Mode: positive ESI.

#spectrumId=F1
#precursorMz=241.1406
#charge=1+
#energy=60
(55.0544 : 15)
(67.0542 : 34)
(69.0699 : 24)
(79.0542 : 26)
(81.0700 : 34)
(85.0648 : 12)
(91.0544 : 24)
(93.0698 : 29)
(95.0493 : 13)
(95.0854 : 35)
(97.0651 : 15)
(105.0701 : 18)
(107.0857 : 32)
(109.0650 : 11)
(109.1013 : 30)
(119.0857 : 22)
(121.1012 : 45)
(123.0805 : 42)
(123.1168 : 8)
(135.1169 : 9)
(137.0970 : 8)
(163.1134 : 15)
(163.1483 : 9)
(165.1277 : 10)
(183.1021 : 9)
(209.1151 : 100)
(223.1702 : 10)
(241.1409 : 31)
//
Best ion formula, uncertain: C11H22NaO4+. This ion alone may not settle the call. Eluted at 439 s.
Annotated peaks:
55.0544 C4H7+
67.0542 C5H7+
69.0699 C5H9+
79.0542 C6H7+
81.0700 C6H9+
85.0648 C5H9O+
91.0544 C7H7+
93.0698 C7H9+
95.0493 C6H7O+
95.0854 C7H11+
97.0651 C6H9O+
105.0701 C8H9+
107.0857 C8H11+
109.0650 C7H9O+
109.1013 C8H13+
119.0857 C9H11+
121.1012 C9H13+
123.0805 C8H11O+
123.1168 C9H15+
135.1169 C10H15+
137.0970 C9H13O+
165.1277 C11H17O+
209.1151 C10H18NaO3+
241.1409 precursor

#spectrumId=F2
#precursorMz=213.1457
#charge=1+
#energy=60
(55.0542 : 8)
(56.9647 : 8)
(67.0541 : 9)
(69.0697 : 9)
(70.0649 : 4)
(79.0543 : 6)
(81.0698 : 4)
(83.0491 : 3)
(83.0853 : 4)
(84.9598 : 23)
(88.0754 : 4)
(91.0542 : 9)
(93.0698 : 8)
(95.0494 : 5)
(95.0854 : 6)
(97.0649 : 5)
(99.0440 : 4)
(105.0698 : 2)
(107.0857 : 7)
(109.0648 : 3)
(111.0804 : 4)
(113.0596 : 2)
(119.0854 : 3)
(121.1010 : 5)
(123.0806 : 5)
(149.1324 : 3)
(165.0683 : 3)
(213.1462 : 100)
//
Unknown. Eluted at 444 s.

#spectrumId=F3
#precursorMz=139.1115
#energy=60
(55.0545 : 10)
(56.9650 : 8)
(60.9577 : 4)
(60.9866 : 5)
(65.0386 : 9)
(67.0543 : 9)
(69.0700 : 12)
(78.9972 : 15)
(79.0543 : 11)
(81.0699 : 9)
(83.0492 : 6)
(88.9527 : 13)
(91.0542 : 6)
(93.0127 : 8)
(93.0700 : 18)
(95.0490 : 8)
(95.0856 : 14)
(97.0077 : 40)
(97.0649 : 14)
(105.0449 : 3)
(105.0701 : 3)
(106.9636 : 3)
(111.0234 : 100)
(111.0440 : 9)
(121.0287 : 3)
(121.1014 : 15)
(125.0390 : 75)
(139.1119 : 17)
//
Composition C9H15O+; not identified further. Much of the strong signal is not assigned to this ion. The spectrum may be mixed. Eluted at 449 s.

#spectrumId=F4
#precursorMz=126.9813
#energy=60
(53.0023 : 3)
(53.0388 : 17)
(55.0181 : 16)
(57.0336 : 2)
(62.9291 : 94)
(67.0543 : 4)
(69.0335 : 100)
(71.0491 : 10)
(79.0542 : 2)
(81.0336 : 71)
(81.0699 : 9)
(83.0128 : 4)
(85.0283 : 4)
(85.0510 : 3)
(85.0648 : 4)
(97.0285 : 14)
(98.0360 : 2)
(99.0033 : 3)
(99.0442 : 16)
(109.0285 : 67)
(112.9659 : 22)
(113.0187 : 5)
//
Unknown. The spectrum may be mixed. Eluted at 464 s.

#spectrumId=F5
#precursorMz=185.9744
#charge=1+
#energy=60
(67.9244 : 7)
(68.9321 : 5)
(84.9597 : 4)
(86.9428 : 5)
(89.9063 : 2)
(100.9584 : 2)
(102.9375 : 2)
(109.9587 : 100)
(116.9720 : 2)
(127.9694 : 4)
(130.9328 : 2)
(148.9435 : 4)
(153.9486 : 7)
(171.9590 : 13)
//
Likely inorganic or metal-containing ion. Eluted at 474 s.

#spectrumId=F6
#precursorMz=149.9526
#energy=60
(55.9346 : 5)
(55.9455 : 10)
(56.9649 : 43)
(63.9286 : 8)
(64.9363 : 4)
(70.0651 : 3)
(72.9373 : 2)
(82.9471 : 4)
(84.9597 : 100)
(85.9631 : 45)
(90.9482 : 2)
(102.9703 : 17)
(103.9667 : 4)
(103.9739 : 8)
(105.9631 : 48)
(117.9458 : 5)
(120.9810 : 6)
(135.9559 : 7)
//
Likely inorganic or metal-containing ion. Eluted at 477 s.

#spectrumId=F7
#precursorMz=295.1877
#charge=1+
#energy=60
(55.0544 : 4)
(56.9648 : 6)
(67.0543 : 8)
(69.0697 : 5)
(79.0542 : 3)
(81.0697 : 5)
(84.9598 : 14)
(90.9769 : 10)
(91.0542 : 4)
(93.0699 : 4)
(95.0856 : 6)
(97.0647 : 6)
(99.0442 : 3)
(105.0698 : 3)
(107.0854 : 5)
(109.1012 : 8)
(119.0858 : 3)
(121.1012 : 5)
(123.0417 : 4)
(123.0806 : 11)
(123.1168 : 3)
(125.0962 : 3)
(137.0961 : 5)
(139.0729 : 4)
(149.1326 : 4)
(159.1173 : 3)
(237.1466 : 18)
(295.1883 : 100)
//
By mass alone: 125.0962 C8H13O+, 123.1168 C9H15+, 109.1012 C8H13+, 99.0442 C5H7O2+, 97.0647 C6H9O+, 95.0856 C7H11+, 93.0699 C7H9+, 91.0542 C7H7+, 81.0697 C6H9+, 79.0542 C6H7+, 69.0697 C5H9+, 67.0543 C5H7+, 55.0544 C4H7+. Eluted at 483 s.

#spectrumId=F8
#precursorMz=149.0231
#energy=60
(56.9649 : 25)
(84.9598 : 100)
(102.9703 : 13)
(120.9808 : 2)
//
Likely calcium adduct ion: CaC2H9N2O3+. The spectrum may be mixed. Eluted at 497 s.

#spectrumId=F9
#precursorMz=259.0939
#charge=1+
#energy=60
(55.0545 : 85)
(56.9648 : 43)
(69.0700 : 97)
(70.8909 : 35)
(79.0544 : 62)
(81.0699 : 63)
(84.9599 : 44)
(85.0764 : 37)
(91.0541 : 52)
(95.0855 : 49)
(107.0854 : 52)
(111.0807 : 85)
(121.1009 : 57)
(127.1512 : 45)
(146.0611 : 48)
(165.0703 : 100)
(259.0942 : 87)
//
Best ion formula, uncertain: C13H16NaO4+. This spectrum alone may not be enough to confirm it. Eluted at 500 s.
Annotated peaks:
55.0545 C4H7+
69.0700 C5H9+
79.0544 C6H7+
81.0699 C6H9+
91.0541 C7H7+
95.0855 C7H11+
107.0854 C8H11+
111.0807 C7H11O+
121.1009 C9H13+
165.0703 C13H9+
259.0942 precursor

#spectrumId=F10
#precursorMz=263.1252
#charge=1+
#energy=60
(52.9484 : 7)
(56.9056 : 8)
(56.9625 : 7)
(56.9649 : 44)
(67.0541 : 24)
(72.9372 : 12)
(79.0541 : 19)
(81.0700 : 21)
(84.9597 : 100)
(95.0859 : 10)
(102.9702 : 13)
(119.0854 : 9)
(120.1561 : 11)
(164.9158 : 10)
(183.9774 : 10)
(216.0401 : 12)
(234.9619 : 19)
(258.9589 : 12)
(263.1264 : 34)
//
By mass alone: 119.0854 C9H11+, 95.0859 C7H11+, 81.0700 C6H9+, 79.0541 C6H7+, 67.0541 C5H7+. Eluted at 500 s.

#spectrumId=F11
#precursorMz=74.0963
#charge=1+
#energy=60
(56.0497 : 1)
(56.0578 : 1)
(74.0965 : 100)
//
Composition C4H12N+; not identified further. Possibly formed in the source. Eluted at 513 s.

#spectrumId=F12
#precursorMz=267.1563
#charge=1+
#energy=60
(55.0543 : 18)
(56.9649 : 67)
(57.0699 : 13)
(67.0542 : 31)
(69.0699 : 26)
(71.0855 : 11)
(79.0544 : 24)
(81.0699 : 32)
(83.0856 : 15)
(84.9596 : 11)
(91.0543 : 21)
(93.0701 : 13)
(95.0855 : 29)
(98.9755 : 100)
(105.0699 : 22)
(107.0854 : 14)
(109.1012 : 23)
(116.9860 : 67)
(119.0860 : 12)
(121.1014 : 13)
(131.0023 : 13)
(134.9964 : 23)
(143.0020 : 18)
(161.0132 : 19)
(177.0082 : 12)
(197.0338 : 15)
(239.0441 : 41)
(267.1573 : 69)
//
Best ion formula, uncertain: C13H24NaO4+. Eluted at 554 s.

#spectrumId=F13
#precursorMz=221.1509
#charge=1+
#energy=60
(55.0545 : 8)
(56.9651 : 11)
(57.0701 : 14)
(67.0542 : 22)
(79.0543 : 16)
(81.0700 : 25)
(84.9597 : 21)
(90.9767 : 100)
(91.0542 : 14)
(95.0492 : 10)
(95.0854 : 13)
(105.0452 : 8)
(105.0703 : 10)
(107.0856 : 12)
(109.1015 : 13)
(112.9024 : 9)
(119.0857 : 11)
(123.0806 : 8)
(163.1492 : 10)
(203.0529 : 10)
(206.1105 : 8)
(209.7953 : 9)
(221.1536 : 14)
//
By mass alone: 109.1015 C8H13+, 95.0854 C7H11+, 81.0700 C6H9+, 67.0542 C5H7+, 57.0701 C4H9+, 55.0545 C4H7+. Eluted at 559 s.

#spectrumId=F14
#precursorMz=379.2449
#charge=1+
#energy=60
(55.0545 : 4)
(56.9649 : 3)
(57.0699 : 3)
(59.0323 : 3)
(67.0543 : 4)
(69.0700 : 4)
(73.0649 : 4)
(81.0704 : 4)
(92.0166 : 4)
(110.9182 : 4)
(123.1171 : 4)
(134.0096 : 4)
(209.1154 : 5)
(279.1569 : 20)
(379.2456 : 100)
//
By mass alone: 123.1171 C9H15+, 73.0649 C4H9O+, 69.0700 C5H9+, 67.0543 C5H7+, 57.0699 C4H9+, 55.0545 C4H7+. Formula candidates: C20H36NaO5+ 0.12. Eluted at 562 s.

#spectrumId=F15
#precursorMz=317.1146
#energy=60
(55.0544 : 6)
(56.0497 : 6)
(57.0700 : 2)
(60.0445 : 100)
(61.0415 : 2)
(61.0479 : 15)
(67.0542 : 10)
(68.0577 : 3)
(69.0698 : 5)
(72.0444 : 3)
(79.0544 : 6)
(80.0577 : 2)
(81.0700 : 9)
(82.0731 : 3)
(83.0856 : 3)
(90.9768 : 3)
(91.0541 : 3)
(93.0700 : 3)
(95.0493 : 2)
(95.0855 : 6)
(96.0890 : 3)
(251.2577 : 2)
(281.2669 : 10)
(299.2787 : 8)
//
Best ion formula, uncertain: C19H18NaO3+. This ion alone may not settle the call. Much of the strong signal is not assigned to this ion. Eluted at 571 s.

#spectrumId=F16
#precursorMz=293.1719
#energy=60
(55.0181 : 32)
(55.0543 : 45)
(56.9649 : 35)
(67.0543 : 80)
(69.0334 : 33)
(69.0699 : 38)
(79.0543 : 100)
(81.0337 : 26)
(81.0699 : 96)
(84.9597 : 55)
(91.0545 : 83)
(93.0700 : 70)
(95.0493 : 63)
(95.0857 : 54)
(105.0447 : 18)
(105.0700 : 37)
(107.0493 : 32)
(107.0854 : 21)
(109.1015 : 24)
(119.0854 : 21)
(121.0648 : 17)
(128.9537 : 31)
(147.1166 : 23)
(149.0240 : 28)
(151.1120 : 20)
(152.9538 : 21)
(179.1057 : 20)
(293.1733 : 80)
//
Best ion formula, uncertain: C15H26NaO4+. This spectrum alone may not be enough to confirm it. Eluted at 577 s.
Annotated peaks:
55.0181 C3H3O+
55.0543 C4H7+
67.0543 C5H7+
69.0334 C4H5O+
69.0699 C5H9+
79.0543 C6H7+
81.0337 C5H5O+
81.0699 C6H9+
91.0545 C7H7+
93.0700 C7H9+
95.0493 C6H7O+
95.0857 C7H11+
105.0700 C8H9+
107.0493 C7H7O+
107.0854 C8H11+
109.1015 C8H13+
119.0854 C9H11+
121.0648 C8H9O+
147.1166 C11H15+
151.1120 C10H15O+
293.1733 precursor

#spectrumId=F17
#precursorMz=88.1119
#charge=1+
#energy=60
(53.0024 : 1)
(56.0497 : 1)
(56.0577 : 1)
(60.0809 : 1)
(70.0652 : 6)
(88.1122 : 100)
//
Composition C5H14N+; not identified further. Eluted at 582 s.

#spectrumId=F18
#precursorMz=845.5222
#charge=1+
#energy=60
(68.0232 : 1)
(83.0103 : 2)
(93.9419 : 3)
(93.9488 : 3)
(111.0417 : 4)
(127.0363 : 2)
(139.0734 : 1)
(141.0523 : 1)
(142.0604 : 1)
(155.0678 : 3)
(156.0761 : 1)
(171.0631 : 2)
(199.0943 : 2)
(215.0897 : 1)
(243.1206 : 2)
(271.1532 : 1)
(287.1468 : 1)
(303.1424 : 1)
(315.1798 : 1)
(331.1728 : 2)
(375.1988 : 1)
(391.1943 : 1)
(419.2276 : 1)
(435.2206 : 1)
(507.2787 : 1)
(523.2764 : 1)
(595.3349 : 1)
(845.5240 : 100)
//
Likely formula C42H78O15 ([M+Na]+, ion C42H78NaO15+). Eluted at 601 s.
Chance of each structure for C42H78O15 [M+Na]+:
Triton X-100.14, CC(C)(C)CC(C)(C)c1ccc(OCCOCCOCCOCCOCCOCCOCCOCCOCCOCCOCCOCCOCCOCCO)cc1 (29%)
CCCCCCCCc1ccc(OCCOCCOCCOCCOCCOCCOCCOCCOCCOCCOCCOCCOCCOCCO)cc1 (16%)
something else (55%)
Annotated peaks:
83.0103 C2H4NaO2+
111.0417 C4H8NaO2+
127.0363 C4H8NaO3+
139.0734 C6H12NaO2+
141.0523 C5H10NaO3+
155.0678 C6H12NaO3+
171.0631 C6H12NaO4+
199.0943 C8H16NaO4+
215.0897 C8H16NaO5+
243.1206 C10H20NaO5+
287.1468 C12H24NaO6+
303.1424 C12H24NaO7+
315.1798 C16H27O6+
331.1728 C14H28NaO7+
375.1988 C16H32NaO8+
391.1943 C16H32NaO9+
419.2276 C20H35O9+
435.2206 C18H36NaO10+
507.2787 C22H44NaO11+
523.2764 C24H43O12+
845.5240 precursor

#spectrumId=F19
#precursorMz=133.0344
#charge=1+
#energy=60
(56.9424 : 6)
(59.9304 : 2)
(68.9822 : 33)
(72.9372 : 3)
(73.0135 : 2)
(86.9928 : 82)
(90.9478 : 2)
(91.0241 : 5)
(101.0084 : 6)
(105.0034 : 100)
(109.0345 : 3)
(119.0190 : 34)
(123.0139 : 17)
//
Likely magnesium adduct ion: MgC3H9O4+. Eluted at 638 s.

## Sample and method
Instrument: Thermo Q Exactive Orbitrap
Preparation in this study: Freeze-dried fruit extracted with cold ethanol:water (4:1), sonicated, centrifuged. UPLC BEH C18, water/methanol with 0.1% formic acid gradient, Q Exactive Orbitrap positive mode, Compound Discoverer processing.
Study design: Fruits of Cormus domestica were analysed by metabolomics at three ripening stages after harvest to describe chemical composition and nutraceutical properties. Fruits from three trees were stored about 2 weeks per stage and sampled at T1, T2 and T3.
Run type: pooled QC
Method: positive mode, data-dependent top5 MS2
Run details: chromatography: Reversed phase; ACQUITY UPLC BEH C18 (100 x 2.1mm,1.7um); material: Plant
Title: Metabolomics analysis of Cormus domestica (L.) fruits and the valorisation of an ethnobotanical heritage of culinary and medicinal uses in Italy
